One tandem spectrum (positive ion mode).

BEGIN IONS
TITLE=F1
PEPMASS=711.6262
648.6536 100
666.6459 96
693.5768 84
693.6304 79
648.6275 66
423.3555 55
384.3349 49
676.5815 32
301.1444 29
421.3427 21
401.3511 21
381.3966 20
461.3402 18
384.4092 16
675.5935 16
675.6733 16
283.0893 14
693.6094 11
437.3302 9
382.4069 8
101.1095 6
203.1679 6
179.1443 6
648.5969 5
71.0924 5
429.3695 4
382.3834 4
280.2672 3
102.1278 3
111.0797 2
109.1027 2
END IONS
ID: Ion formula probably C42H83N2O6+. This ion alone may not settle the call. RT = 10.4 min

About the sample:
Source given for the study: unidentified soil organisms
Instrument: TripleTOF 5600
Study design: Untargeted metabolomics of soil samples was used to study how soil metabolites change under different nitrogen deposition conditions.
Material: soil
Method: positive mode, TripleTOF 5600
Project: Nitrogen deposition soil samples
Tags: untargeted soil metabolomics
MassIVE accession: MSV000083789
